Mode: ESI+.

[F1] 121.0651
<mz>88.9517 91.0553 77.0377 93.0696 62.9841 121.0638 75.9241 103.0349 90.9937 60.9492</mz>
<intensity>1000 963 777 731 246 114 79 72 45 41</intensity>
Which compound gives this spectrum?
Tentative composition C8H9O+. This scan alone may not settle the call. Estimated probability 0.83. Eluted at 13.3 min.
Peak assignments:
77.0377 = C6H5+ (loss of C2H4O)
91.0553 = C7H7+ (loss of CH2O)
93.0696 = C7H9+ (loss of CO)
121.0638 = C8H9O+ (precursor)

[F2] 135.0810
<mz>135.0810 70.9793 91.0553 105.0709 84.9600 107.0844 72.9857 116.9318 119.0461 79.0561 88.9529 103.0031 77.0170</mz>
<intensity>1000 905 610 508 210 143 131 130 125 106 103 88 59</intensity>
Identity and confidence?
Ion C9H11O+, likely [M+H]+ of C9H10O; structure open. Eluted at 13.4 min.

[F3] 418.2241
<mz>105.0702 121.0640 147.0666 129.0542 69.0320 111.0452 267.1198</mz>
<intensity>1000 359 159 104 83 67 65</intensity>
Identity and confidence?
Tentative composition C23H32NO6+. This scan alone may not settle the call. Estimated probability 0.72. Eluted at 13.4 min.
Peak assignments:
69.0320 = C4H5O+
105.0702 = C8H9+
111.0452 = C6H7O2+
121.0640 = C8H9O+
129.0542 = C6H9O3+
147.0666 = C6H11O4+

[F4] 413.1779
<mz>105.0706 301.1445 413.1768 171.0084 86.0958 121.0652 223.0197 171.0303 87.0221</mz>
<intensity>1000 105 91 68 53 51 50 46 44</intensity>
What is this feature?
No confident match or formula. Eluted at 13.4 min.

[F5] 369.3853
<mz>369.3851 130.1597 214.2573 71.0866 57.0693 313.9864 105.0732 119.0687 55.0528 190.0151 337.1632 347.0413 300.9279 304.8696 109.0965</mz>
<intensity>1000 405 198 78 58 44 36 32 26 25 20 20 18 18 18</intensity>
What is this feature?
Tentative composition C23H49N2O+. This scan alone may not settle the call. Estimated probability 0.78. Eluted at 13.4 min.
Peak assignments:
55.0528 = C4H7+
57.0693 = C4H9+
71.0866 = C5H11+
130.1597 = C8H20N+
369.3851 = C23H49N2O+ (precursor)

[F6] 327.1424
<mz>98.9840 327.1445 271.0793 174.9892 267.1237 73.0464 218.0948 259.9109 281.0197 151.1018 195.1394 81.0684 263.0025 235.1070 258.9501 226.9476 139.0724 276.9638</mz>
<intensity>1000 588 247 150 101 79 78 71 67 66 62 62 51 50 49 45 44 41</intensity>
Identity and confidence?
Tentatively 5-butoxy-3-butoxycarbonyl-3-hydroxy-5-oxopentanoic acid, CCCCOC(=O)CC(O)(CC(=O)O)C(=O)OCCCC or a related isomer (C14H24O7, [M+Na]+). This ion alone may not settle the call. Estimated probability 0.52. Eluted at 13.5 min.
Peak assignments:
139.0724 = C6H12NaO2+
195.1394 = C12H19O2+
267.1237 = C14H19O5+ (loss of H5NaO2)
271.0793 = C10H16NaO7+ (loss of C4H8)
327.1445 = C14H24NaO7+ (precursor)

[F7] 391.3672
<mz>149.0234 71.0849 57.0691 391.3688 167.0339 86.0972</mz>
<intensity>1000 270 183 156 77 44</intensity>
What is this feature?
Tentative composition C23H48N2NaO+. This ion alone may not settle the call. Eluted at 13.6 min.

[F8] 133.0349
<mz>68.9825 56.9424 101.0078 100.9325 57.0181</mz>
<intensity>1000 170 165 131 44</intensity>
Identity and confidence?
Likely magnesium adduct ion: MgC3H9O4+. Estimated probability 0.74. Eluted at 13.6 min.

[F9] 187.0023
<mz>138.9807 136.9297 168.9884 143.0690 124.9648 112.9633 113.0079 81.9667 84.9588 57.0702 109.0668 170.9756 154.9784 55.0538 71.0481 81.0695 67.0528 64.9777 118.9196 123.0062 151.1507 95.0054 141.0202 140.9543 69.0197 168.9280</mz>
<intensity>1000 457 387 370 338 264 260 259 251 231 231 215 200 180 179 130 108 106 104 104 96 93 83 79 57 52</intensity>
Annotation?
Not annotated. Eluted at 13.6 min.

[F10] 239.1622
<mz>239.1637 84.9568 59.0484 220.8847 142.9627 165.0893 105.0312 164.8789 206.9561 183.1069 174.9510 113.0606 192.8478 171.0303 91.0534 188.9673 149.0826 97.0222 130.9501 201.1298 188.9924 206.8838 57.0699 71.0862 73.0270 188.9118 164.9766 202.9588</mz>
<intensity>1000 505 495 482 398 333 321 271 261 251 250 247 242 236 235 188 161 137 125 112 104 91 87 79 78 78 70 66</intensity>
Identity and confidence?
Unassigned. Eluted at 13.6 min.

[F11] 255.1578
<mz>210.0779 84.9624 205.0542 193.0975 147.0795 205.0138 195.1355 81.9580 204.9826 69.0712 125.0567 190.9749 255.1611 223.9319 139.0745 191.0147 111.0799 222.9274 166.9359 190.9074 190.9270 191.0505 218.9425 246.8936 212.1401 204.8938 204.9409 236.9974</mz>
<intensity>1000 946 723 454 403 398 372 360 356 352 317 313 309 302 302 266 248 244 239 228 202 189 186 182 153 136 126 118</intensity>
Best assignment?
Losses from the precursor: C2H4O2 to 195.1355. Eluted at 13.7 min.

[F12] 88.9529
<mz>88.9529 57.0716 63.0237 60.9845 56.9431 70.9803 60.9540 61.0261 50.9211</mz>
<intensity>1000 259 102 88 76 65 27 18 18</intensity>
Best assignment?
Likely inorganic or metal-containing ion. This scan alone may not settle the call. Estimated probability 0.68. Eluted at 13.7 min.

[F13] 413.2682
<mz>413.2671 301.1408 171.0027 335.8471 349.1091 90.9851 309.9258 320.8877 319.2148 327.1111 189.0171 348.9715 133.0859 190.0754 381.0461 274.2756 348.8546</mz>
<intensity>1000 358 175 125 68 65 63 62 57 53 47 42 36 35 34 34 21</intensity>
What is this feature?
Tentatively Diisooctyl phthalate, CC(C)CCCCCOC(=O)c1ccccc1C(=O)OCCCCCC(C)C or a related isomer (C24H38O4, [M+Na]+). Eluted at 13.7 min.

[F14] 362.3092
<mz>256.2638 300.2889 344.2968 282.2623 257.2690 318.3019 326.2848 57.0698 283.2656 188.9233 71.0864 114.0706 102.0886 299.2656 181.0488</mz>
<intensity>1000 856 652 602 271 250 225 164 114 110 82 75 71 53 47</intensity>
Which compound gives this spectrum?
Composition C23H40NO2+; not identified further. This scan alone may not settle the call. Eluted at 13.8 min.

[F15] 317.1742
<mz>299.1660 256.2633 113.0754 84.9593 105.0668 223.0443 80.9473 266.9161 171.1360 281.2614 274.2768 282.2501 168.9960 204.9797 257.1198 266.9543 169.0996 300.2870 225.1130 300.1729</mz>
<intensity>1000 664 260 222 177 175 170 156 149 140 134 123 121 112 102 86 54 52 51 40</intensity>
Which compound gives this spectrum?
Tentative composition C17H26NaO4+. This ion alone may not settle the call. Some main peaks are unassigned, so the spectrum may be mixed. Eluted at 13.9 min.

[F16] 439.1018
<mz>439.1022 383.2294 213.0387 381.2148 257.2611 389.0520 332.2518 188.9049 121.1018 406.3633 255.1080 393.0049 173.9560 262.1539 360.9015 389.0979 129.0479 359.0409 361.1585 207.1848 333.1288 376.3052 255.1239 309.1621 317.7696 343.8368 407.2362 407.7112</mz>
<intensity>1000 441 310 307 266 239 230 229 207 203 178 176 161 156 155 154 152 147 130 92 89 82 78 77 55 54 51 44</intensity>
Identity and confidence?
Tentative composition C21H20NaO9+. This scan alone may not settle the call. Some main peaks are unassigned, so the spectrum may be mixed. Eluted at 13.9 min.

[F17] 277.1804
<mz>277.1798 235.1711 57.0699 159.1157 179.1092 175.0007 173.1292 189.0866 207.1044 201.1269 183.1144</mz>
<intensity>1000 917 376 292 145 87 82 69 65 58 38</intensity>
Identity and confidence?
Tentative composition C17H25O3+. This scan alone may not settle the call. Estimated probability 0.89. Eluted at 13.9 min.
Peak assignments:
57.0699 = C4H9+
159.1157 = C12H15+
201.1269 = C14H17O+ (loss of C3H8O2)
235.1711 = C15H23O2+ (loss of C2H2O)
277.1798 = C17H25O3+ (precursor)

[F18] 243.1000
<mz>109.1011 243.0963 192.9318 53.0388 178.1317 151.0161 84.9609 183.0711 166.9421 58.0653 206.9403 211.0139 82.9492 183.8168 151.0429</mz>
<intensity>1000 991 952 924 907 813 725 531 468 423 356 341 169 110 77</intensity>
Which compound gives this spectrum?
No confident match or formula. Eluted at 13.9 min.

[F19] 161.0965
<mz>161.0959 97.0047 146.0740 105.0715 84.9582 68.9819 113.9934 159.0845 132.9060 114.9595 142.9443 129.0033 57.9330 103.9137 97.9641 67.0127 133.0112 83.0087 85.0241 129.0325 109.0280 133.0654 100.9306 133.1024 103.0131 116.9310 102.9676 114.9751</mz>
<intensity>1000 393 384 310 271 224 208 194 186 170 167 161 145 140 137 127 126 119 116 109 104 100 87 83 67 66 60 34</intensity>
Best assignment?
Tentative composition C11H13O+. This scan alone may not settle the call. Some main peaks are unassigned, so the spectrum may be mixed. Eluted at 13.9 min.

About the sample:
Instrument: 6545 Q-TOF LC/MS
Run type: blank
Project: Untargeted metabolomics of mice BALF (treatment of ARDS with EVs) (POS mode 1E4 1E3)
